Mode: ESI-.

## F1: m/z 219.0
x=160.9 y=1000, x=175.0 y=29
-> Composition C8H5Cl2O3-; not identified further. A better scan would help confirm this. RT = 17.9 min Collision energy 35.

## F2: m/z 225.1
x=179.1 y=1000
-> Ion formula probably C7H13O8-. A better scan would help confirm this. RT = 17.0 min Collision energy 35.

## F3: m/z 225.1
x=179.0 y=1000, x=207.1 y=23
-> Ion formula probably C7H13O8-. A better scan would help confirm this. RT = 17.3 min Collision energy 35.

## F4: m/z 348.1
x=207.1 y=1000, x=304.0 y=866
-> [M-H]- of C16H19N3O4S; a weak lead is Ampicillin, CC1(C)SC2C(NC(=O)C(N)c3ccccc3)C(=O)N2C1C(=O)O or something close to it. A better scan would help confirm this. Confidence 0.68. RT = 17.2 min Collision energy 35.
Ranked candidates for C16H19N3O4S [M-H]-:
  Ampicillin, CC1(C)SC2C(NC(=O)C(N)c3ccccc3)C(=O)N2C1C(=O)O 0.68
  Penicillin T, CC1(C)SC2C(NC(=O)Cc3ccc(N)cc3)C(=O)N2C1C(=O)O 0.03
  other 0.29

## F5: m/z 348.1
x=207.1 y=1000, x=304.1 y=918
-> [M-H]- of C16H19N3O4S; a weak lead is Ampicillin, CC1(C)SC2C(NC(=O)C(N)c3ccccc3)C(=O)N2C1C(=O)O or something close to it. A better scan would help confirm this. Confidence 0.68. RT = 17.2 min Collision energy 35.
Ranked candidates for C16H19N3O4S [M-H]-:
  Ampicillin, CC1(C)SC2C(NC(=O)C(N)c3ccccc3)C(=O)N2C1C(=O)O 0.68
  Penicillin T, CC1(C)SC2C(NC(=O)Cc3ccc(N)cc3)C(=O)N2C1C(=O)O 0.03
  other 0.29

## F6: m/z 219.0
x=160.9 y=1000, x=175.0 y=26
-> Ion formula probably C8H5Cl2O3-. A better scan would help confirm this. RT = 17.3 min Collision energy 35.

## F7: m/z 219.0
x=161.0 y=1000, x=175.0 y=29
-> Composition C8H5Cl2O3-; not identified further. RT = 17.9 min Collision energy 35.

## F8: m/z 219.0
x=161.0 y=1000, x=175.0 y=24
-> Ion formula probably C8H5Cl2O3-. A better scan would help confirm this. RT = 17.8 min Collision energy 35.

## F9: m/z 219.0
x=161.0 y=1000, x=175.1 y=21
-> Composition C8H5Cl2O3-; not identified further. A better scan would help confirm this. RT = 17.0 min Collision energy 35.

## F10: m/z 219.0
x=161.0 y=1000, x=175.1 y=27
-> [M-H]- of C8H6Cl2O3; a weak lead is 2,4-Dichlorophenoxyacetic acid, O=C(O)COc1ccc(Cl)cc1Cl or something close to it. Confidence 0.66. RT = 16.9 min Collision energy 35.
Ranked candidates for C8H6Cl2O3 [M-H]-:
  2,4-Dichlorophenoxyacetic acid, O=C(O)COc1ccc(Cl)cc1Cl 0.33
  3,4-dichlorophenoxyacetic acid, O=C(O)COc1ccc(Cl)c(Cl)c1 0.04
  other 0.63

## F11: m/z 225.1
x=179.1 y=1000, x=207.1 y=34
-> Ion formula probably C7H13O8-. A better scan would help confirm this. RT = 17.0 min Collision energy 35.

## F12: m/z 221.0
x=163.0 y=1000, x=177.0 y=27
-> Composition C8H5Cl2O3-; not identified further. The selected precursor is its M+2 isotope peak. RT = 17.9 min Collision energy 35.

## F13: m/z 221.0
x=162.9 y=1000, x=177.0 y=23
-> Composition C8H5Cl2O3-; not identified further. The selected precursor is its M+2 isotope peak. RT = 17.9 min Collision energy 35.

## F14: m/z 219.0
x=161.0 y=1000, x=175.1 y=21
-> [M-H]- of C8H6Cl2O3, probably 2,4-Dichlorophenoxyacetic acid, O=C(O)COc1ccc(Cl)cc1Cl. Confidence 0.74. RT = 17.7 min Collision energy 35.
Ranked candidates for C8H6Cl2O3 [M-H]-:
  2,4-Dichlorophenoxyacetic acid, O=C(O)COc1ccc(Cl)cc1Cl 0.74
  other 0.26

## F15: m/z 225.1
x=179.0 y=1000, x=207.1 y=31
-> Ion formula probably C7H13O8-. RT = 17.8 min Collision energy 35.

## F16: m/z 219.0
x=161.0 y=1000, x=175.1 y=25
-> Ion formula probably C8H5Cl2O3-. RT = 17.9 min Collision energy 35.

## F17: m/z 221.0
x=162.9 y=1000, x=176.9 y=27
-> Composition C8H5Cl2O3-; not identified further. The selected precursor is its M+2 isotope peak. RT = 16.9 min Collision energy 35.

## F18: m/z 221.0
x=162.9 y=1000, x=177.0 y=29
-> Composition C8H5Cl2O3-; not identified further. The selected precursor is its M+2 isotope peak. RT = 17.0 min Collision energy 35.

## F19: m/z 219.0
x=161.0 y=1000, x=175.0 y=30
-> Ion formula probably C8H5Cl2O3-. A better scan would help confirm this. RT = 17.8 min Collision energy 35.

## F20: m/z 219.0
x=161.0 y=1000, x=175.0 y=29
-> Ion formula probably C8H5Cl2O3-. A better scan would help confirm this. RT = 17.4 min Collision energy 35.

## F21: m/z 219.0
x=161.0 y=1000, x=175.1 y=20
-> Tentatively 2,4-Dichlorophenoxyacetic acid, O=C(O)COc1ccc(Cl)cc1Cl (C8H6Cl2O3, [M-H]-). Likely class: Benzene and substituted derivatives. Confidence 0.56. RT = 17.0 min Collision energy 35.
Ranked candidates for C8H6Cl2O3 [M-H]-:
  2,4-Dichlorophenoxyacetic acid, O=C(O)COc1ccc(Cl)cc1Cl 0.56
  other 0.44

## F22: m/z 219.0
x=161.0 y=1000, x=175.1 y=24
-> Tentatively 2,4-Dichlorophenoxyacetic acid, O=C(O)COc1ccc(Cl)cc1Cl (C8H6Cl2O3, [M-H]-). RT = 17.3 min Collision energy 35.

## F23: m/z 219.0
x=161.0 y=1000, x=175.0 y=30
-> Tentatively 2,4-Dichlorophenoxyacetic acid, O=C(O)COc1ccc(Cl)cc1Cl (C8H6Cl2O3, [M-H]-). RT = 17.7 min Collision energy 35.

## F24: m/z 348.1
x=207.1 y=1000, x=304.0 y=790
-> [M-H]- of C16H19N3O4S; a weak lead is Ampicillin, CC1(C)SC2C(NC(=O)C(N)c3ccccc3)C(=O)N2C1C(=O)O or something close to it. A better scan would help confirm this. Confidence 0.54. RT = 17.8 min Collision energy 35.
Ranked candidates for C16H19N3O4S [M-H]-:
  Ampicillin, CC1(C)SC2C(NC(=O)C(N)c3ccccc3)C(=O)N2C1C(=O)O 0.54
  Penicillin T, CC1(C)SC2C(NC(=O)Cc3ccc(N)cc3)C(=O)N2C1C(=O)O 0.04
  other 0.42

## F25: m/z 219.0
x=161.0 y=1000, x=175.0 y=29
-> Ion formula probably C8H5Cl2O3-. RT = 17.7 min Collision energy 35.

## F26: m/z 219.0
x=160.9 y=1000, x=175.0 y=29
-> Ion formula probably C8H5Cl2O3-. A better scan would help confirm this. RT = 17.4 min Collision energy 35.

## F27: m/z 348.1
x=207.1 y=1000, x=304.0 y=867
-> Ion formula probably C16H18N3O4S-. A better scan would help confirm this. RT = 17.9 min Collision energy 35.

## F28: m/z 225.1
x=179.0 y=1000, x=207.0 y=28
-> Ion formula probably C7H13O8-. A better scan would help confirm this. RT = 17.3 min Collision energy 35.

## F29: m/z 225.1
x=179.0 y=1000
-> Ion formula probably C7H13O8-. A better scan would help confirm this. RT = 17.3 min Collision energy 35.

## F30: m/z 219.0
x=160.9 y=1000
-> Ion formula probably C8H5Cl2O3-. RT = 17.8 min Collision energy 35.

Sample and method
Listed for the study as a whole: Jatropha curcas, blank sample
Acquired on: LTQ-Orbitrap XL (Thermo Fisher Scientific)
Run details: isolate: KDRI2022_SE15_JC0001; tissue: fruit; dev stage: stage 1 (female flower-buds); organism: Jatropha curcas
Data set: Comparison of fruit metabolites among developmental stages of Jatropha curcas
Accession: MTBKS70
